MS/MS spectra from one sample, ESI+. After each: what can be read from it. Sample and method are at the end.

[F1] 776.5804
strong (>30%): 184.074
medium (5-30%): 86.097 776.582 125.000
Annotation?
Main product ions: 184.074 C5H15NO4P+, 125.000 C2H6O4P+, 86.097 C5H12N+. C42H83NO9P+; most likely C42H82NO9P as [M+H]+. No structure assigned. Class: Glycerophospholipids. (p = 0.85). tR 732 s.

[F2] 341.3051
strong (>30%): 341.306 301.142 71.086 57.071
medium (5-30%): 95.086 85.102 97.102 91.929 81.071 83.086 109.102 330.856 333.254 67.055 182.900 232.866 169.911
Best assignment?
Composition C21H41O3+; not identified further. Class: Glycerolipids. (p = 0.94). tR 732 s.

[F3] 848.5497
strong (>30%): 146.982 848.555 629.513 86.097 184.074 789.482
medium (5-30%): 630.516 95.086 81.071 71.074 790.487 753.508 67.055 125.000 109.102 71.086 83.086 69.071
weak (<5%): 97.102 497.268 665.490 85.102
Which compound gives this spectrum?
Losses from the precursor: C3H9N to 789.482. Low-mass fragments fit 95.086 C7H11+, 86.097 C5H12N+, 81.071 C6H9+. tR 733 s.

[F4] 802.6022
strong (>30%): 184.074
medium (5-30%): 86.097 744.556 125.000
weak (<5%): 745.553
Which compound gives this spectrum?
A weak lead: PC 36:2;O, C44H84NO9P, [M+H]+. This scan alone may not settle the call. (p = 0.64). tR 733 s.

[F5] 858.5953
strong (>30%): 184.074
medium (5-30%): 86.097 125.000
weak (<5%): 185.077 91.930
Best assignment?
Fragment formulas: 184.074 C5H15NO4P+, 125.000 C2H6O4P+, 86.097 C5H12N+. Best ion formula, uncertain: C46H85NO11P+. Class: Glycerophospholipids. (p = 0.80). tR 733 s.

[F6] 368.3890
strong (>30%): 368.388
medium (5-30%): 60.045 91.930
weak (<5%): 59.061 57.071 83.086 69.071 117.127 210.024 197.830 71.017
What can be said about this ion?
Assigned ions: 117.127 C7H17O+, 83.086 C6H11+, 69.071 C5H9+, 60.045 C2H6NO+, 57.071 C4H9+. C24H50NO+; most likely C24H49NO as [M+H]+. No structure assigned. (p = 0.85). tR 734 s.
Candidates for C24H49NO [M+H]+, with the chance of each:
N-docosylacetamide, CCCCCCCCCCCCCCCCCCCCCCNC(C)=O: 38%
none of these: 62%

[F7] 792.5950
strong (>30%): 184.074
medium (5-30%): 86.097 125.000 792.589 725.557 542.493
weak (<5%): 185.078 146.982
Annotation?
Fragment formulas: 184.074 C5H15NO4P+, 125.000 C2H6O4P+, 86.097 C5H12N+. Likely the lipid PC O-38:6 (C46H82NO7P, [M+H]+). (p = 0.89). tR 736 s.

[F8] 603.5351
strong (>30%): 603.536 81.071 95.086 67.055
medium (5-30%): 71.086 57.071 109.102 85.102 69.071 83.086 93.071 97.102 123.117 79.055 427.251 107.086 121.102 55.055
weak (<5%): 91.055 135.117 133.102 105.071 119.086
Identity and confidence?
Fragment formulas: 95.086 C7H11+, 81.071 C6H9+. Best ion formula, uncertain: C39H71O4+. tR 737 s.

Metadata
Organism or sample type: Homo sapiens
Acquired on: Q-Exactive
Preparation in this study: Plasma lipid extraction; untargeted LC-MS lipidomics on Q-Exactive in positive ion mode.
Method: positive mode LC-MS, Q-Exactive
Clinical group: early-stage lung cancer
Material: plasma
Study: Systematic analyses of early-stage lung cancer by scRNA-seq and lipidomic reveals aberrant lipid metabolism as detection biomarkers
